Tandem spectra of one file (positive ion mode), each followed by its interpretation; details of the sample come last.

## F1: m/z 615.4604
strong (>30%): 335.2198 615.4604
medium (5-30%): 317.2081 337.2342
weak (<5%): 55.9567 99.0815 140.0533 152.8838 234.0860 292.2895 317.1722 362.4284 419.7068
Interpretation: C36H64NaO6+; most likely C36H64O6 as [M+Na]+. No structure assigned. (p = 0.76). Elutes at 7.0 min.
Assigned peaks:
317.1722: C17H26NaO4+
317.2081: C18H30NaO3+
335.2198: C18H32NaO4+
337.2342: C18H34NaO4+
615.4604: C36H64NaO6+ (precursor)

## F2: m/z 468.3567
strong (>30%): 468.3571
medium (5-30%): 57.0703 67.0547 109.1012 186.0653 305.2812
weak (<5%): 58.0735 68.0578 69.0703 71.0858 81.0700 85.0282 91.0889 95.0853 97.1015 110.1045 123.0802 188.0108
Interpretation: Small ions: 123.0802 C8H11O+, 109.1012 C8H13+, 97.1015 C7H13+, 95.0853 C7H11+, 85.0282 C4H5O2+, 81.0700 C6H9+, 71.0858 C5H11+, 69.0703 C5H9+, 67.0547 C5H7+, 57.0703 C4H9+. Elutes at 7.1 min.

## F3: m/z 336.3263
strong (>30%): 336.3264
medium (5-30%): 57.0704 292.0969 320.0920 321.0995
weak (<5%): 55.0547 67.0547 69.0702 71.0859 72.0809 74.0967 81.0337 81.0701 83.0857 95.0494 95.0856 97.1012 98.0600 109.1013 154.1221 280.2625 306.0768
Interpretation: Composition C22H42NO+; not identified further. This scan alone may not settle the call. (p = 0.94). Elutes at 7.1 min.
Assigned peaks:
55.0547: C4H7+
57.0704: C4H9+
67.0547: C5H7+
69.0702: C5H9+
71.0859: C5H11+
72.0809: C4H10N+
74.0967: C4H12N+
81.0337: C5H5O+
81.0701: C6H9+
83.0857: C6H11+
95.0494: C6H7O+
95.0856: C7H11+
97.1012: C7H13+
98.0600: C5H8NO+
109.1013: C8H13+
154.1221: C9H16NO+
336.3264: C22H42NO+ (precursor)

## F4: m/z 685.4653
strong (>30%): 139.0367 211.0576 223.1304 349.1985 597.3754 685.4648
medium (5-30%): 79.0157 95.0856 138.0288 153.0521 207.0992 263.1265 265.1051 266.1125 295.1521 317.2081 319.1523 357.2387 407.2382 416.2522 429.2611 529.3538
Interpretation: Tentative formulas, best first: C39H66NaO8+ (88% of fragment height). Top candidate: [M+Na]+ of C39H66O8. Assuming C39H66NaO8+: peaks explained: 597.3754 C34H54NaO7+, 529.3538 C32H49O6+, 429.2611 C24H38NaO5+, 349.1985 C18H30NaO5+, 319.1523 C16H24NaO5+, 317.2081 C18H30NaO3+, 295.1521 C14H24NaO5+, 265.1051 C12H18NaO5+, 263.1265 C13H20NaO4+, 223.1304 C11H20NaO3+, 211.0576 C8H12NaO5+, 207.0992 C10H16NaO3+, 153.0521 C6H10NaO3+, 139.0367 C5H8NaO3+, 95.0856 C7H11+, 79.0157 C3H4NaO+. Elutes at 7.2 min.

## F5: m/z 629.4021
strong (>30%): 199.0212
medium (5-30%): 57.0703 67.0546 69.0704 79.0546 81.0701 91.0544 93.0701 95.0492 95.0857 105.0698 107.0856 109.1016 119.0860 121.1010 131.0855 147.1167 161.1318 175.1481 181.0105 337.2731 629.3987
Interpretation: C35H58NaO8+; most likely C35H58O8 as [M+Na]+. No structure assigned. (p = 0.83). Elutes at 7.2 min.
Assigned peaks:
57.0703: C4H9+
67.0546: C5H7+
69.0704: C5H9+
79.0546: C6H7+
81.0701: C6H9+
91.0544: C7H7+
93.0701: C7H9+
95.0492: C6H7O+
95.0857: C7H11+
105.0698: C8H9+
107.0856: C8H11+
109.1016: C8H13+
119.0860: C9H11+
121.1010: C9H13+
131.0855: C10H11+
147.1167: C11H15+
161.1318: C12H17+
175.1481: C13H19+
181.0105: C6H6NaO5+
199.0212: C6H8NaO6+
337.2731: C21H37O3+
629.3987: C35H58NaO8+ (precursor)

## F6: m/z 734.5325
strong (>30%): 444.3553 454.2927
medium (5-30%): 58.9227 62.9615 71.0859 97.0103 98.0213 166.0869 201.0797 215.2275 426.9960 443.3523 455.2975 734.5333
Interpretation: Small ions: 166.0869 C9H12NO2+, 71.0859 C5H11+. Elutes at 7.4 min.

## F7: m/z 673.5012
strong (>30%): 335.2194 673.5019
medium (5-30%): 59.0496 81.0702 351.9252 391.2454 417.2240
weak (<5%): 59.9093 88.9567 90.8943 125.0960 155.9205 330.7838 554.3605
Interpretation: Ion formula probably C39H70NaO7+. Elutes at 7.5 min.
Assigned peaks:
59.0496: C3H7O+
81.0702: C6H9+
125.0960: C8H13O+
335.2194: C18H32NaO4+
391.2454: C21H36NaO5+
417.2240: C22H34NaO6+
673.5019: C39H70NaO7+ (precursor)

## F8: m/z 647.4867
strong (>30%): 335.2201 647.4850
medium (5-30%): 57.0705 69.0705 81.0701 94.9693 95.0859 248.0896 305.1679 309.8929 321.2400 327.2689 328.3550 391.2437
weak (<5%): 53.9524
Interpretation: Ion formula probably C37H68NaO7+. (p = 0.66). Elutes at 7.6 min.
Assigned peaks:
57.0705: C4H9+
69.0705: C5H9+
81.0701: C6H9+
95.0859: C7H11+
321.2400: C18H34NaO3+
327.2689: C23H35O+
335.2201: C18H32NaO4+
647.4850: C37H68NaO7+ (precursor)

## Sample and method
Source: Homo sapiens
Acquired on: Q Exactive
Study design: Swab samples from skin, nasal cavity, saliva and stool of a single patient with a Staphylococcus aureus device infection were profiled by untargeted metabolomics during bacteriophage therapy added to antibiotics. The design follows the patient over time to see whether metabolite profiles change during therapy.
Sample: clinical group: Staphylococcus aureus device infection; time: day 3; extract: ethanol-water (9:1); method: C18 reverse phase, positive ESI, Q Exactive; treatment: bacteriophage therapy with antibiotics; material: feces swab
Dataset: Bacteriophage
